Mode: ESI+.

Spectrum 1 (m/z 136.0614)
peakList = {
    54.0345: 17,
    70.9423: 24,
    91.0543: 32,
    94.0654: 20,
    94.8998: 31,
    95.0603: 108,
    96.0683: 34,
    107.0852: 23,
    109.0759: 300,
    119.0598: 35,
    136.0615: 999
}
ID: Ion formula C5H6N5+; adduct and structure open. Observed at 8.8 min.

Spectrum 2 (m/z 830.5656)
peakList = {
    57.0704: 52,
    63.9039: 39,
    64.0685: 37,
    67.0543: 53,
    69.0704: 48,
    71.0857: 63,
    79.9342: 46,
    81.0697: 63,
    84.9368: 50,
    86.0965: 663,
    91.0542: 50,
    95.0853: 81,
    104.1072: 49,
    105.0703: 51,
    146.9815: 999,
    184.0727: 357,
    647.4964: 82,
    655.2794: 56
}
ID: Likely formula C46H82NO8P ([M+Na]+, ion C46H82NNaO8P+). Likely class: Glycerophospholipids. Estimated probability 0.88. Observed at 8.8 min.
Annotated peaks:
- 57.0704: C4H9+
- 67.0543: C5H7+
- 69.0704: C5H9+
- 71.0857: C5H11+
- 81.0697: C6H9+
- 86.0965: C5H12N+
- 91.0542: C7H7+
- 95.0853: C7H11+
- 104.1072: C5H14NO+
- 105.0703: C8H9+
- 146.9815: C2H5NaO4P+

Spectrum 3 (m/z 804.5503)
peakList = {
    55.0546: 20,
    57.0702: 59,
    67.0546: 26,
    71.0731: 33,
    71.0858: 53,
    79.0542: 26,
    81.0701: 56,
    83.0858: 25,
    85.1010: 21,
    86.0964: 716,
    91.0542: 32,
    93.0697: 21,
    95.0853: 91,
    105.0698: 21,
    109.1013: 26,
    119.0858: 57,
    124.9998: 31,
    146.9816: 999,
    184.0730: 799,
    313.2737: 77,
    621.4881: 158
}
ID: Likely formula C44H80NO8P ([M+Na]+, ion C44H80NNaO8P+). Likely class: Glycerophospholipids. Estimated probability 0.76. Observed at 8.8 min.
Annotated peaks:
- 57.0702: C4H9+
- 71.0858: C5H11+
- 81.0701: C6H9+
- 86.0964: C5H12N+
- 95.0853: C7H11+
- 119.0858: C9H11+
- 146.9816: C2H5NaO4P+
- 313.2737: C19H37O3+
- 621.4881: C41H65O4+ loss of C3H15NNaO4P

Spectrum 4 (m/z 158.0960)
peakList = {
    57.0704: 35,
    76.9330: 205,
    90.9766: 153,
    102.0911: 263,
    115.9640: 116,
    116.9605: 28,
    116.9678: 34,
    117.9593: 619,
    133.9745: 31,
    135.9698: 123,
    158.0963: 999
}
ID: Reads as inorganic or metal-containing ion. This scan alone may not settle the call. Estimated probability 0.78. Observed at 8.8 min.

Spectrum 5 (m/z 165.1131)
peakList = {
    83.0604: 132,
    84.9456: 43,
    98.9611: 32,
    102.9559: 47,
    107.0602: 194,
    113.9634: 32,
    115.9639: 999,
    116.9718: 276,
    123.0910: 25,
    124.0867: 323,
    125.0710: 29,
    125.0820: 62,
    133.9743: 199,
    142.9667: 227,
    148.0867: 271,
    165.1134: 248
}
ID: Best ion formula, uncertain: C8H13N4+. Much of the strong signal is not assigned to this ion. Observed at 8.9 min.

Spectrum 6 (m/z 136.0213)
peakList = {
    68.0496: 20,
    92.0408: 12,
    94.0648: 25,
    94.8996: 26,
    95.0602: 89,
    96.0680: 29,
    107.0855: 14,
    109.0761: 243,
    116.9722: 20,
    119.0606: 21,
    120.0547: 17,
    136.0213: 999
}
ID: No confident formula. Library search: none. Observed at 8.9 min.

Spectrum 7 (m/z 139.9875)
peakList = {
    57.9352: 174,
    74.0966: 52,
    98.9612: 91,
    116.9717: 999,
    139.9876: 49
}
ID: Reads as inorganic or metal-containing ion. This scan alone may not settle the call. Estimated probability 0.78. Observed at 8.9 min.

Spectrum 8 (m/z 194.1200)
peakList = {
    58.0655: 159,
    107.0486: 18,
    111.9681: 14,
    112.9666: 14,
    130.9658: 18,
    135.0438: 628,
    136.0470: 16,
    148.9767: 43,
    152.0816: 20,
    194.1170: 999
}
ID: Likely formula C11H15NO2 ([M+H]+, ion C11H16NO2+). Estimated probability 0.87. Observed at 8.9 min.
Structure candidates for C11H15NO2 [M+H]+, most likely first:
- Butyl 4-aminobenzoate, CCCCOC(=O)c1ccc(N)cc1 0.36
- pentyl pyridine-4-carboxylate, CCCCCOC(=O)c1ccncc1 0.04
- none of these 0.60
Annotated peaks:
- 58.0655: C3H8N+ loss of C8H8O2
- 135.0438: C8H7O2+ loss of C3H9N
- 194.1170: C11H16NO2+ (precursor)

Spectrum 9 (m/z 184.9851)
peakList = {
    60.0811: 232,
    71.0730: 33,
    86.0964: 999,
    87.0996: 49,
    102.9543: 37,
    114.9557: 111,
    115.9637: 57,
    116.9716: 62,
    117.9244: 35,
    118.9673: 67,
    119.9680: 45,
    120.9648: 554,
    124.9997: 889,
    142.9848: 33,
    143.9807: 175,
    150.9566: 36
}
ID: Reads as inorganic or metal-containing ion. Estimated probability 0.80. Observed at 8.9 min.

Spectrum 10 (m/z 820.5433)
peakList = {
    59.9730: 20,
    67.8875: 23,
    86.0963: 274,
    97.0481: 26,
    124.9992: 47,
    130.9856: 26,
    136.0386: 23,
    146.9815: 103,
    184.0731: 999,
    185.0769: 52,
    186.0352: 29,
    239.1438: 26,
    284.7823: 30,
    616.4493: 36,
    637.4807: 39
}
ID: Likely the lipid PC 38:7;O (C46H78NO9P, [M+H]+). Estimated probability 0.86. Observed at 8.9 min.
Annotated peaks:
- 86.0963: C5H12N+
- 124.9992: C2H6O4P+
- 184.0731: C5H15NO4P+

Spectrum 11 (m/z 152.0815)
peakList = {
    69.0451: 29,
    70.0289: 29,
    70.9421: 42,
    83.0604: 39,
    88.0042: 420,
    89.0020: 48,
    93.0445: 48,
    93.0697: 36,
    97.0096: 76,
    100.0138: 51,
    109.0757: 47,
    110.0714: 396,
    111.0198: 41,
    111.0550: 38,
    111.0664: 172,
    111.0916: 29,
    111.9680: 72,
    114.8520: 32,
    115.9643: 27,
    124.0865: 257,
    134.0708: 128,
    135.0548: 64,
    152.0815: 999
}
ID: Best ion formula, uncertain: C7H10N3O+. Estimated probability 0.72. Observed at 8.9 min.
Annotated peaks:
- 69.0451: C3H5N2+ loss of C4H5NO
- 70.0289: C3H4NO+ loss of C4H6N2
- 83.0604: C4H7N2+ loss of C3H3NO
- 93.0445: C5H5N2+ loss of C2H5NO
- 109.0757: C6H9N2+ loss of HNCO
- 110.0714: C5H8N3+ loss of C2H2O
- 111.0550: C5H7N2O+ loss of C2H3N
- 124.0865: C6H10N3+ loss of CO
- 134.0708: C7H8N3+ loss of H2O
- 135.0548: C7H7N2O+ loss of NH3
- 152.0815: C7H10N3O+ (precursor)

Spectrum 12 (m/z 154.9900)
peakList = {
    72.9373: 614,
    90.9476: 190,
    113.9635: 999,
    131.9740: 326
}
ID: Reads as inorganic or metal-containing ion. Estimated probability 0.80. Observed at 9.0 min.

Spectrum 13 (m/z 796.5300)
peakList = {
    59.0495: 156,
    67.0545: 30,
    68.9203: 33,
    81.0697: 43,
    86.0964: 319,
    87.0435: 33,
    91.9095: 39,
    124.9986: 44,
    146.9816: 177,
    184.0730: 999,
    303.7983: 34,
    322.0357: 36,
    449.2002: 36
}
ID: Low-mass fragments fit 86.0964 C5H12N+, 59.0495 C3H7O+. No confident formula. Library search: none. Observed at 9.0 min.

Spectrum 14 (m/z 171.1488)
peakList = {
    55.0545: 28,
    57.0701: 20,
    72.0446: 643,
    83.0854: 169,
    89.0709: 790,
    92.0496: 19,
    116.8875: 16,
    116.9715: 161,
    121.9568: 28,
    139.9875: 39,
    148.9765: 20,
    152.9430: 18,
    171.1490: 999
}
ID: [M+H]+ of C9H18N2O; best candidate, uncertain: 3-Cyclohexyl-1,1-dimethylurea, CN(C)C(=O)NC1CCCCC1. Estimated probability 0.58. Observed at 9.0 min.
Structure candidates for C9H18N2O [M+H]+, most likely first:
- 3-Cyclohexyl-1,1-dimethylurea, CN(C)C(=O)NC1CCCCC1 0.58
- none of these 0.42
Annotated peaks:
- 72.0446: C3H6NO+ loss of C6H13N
- 83.0854: C6H11+ loss of C3H8N2O
- 89.0709: C3H9N2O+ loss of C6H10
- 171.1490: C9H19N2O+ (precursor)

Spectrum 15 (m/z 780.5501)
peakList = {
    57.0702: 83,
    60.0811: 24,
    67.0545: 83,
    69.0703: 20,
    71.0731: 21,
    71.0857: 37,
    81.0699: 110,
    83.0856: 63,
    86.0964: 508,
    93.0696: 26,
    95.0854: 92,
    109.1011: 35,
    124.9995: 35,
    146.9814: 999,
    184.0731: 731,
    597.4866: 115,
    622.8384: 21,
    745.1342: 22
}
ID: Best ion formula, uncertain: C42H80NNaO8P+. Likely class: Glycerophospholipids. Estimated probability 0.88. Observed at 9.0 min.
Annotated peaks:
- 57.0702: C4H9+
- 67.0545: C5H7+
- 81.0699: C6H9+
- 83.0856: C6H11+
- 86.0964: C5H12N+
- 95.0854: C7H11+
- 146.9814: C2H5NaO4P+

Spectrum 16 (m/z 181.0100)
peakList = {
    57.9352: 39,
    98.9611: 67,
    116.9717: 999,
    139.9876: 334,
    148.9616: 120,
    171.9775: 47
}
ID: Reads as inorganic or metal-containing ion. Estimated probability 0.80. Observed at 9.0 min.

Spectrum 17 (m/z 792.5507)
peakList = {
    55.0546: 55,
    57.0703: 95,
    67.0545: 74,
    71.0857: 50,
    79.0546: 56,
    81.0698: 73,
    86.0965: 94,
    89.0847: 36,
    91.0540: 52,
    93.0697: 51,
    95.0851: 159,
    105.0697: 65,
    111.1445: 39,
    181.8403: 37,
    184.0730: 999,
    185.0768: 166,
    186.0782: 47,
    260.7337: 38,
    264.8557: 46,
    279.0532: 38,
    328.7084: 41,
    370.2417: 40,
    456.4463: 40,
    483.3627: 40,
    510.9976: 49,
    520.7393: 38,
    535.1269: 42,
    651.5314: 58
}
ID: Best ion formula, uncertain: C45H79NO8P+. Likely class: Glycerophospholipids. Estimated probability 0.85. Observed at 9.0 min.
Annotated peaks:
- 55.0546: C4H7+
- 57.0703: C4H9+
- 67.0545: C5H7+
- 71.0857: C5H11+
- 79.0546: C6H7+
- 81.0698: C6H9+
- 86.0965: C5H12N+
- 91.0540: C7H7+
- 93.0697: C7H9+
- 95.0851: C7H11+
- 105.0697: C8H9+
- 184.0730: C5H15NO4P+

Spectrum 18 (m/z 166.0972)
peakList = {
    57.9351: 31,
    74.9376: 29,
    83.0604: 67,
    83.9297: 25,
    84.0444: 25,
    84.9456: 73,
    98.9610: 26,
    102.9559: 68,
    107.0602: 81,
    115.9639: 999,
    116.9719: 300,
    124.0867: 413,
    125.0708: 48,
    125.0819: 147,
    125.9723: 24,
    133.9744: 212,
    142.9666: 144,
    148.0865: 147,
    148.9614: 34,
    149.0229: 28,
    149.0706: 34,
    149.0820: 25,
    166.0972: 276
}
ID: Best ion formula, uncertain: C8H12N3O+. This scan alone may not settle the call. Much of the strong signal is not assigned to this ion. Observed at 9.0 min.

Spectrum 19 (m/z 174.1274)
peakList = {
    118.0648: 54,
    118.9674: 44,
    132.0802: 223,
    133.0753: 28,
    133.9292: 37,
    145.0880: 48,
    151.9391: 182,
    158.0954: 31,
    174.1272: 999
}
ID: [M+H]+ of C12H15N, probably 2,2,4-Trimethyl-1,2-dihydroquinoline, CC1=CC(C)(C)Nc2ccccc21. Estimated probability 0.79. Observed at 9.1 min.
Structure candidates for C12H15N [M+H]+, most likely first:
- 2,2,4-Trimethyl-1,2-dihydroquinoline, CC1=CC(C)(C)Nc2ccccc21 0.79
- none of these 0.21
Annotated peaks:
- 118.0648: C8H8N+ loss of C4H8
- 132.0802: C9H10N+ loss of C3H6
- 145.0880: C10H11N+•
- 158.0954: C11H12N+ loss of CH4
- 174.1272: C12H16N+ (precursor)

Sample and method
Organism: Mus musculus
Instrument: Q Exactive
Preparation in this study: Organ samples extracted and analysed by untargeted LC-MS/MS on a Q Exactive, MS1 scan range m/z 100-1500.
This injection: material: lung; sex: female
Study: ABX 3D Mouse Plates 22-28
Keywords: 3DMouse
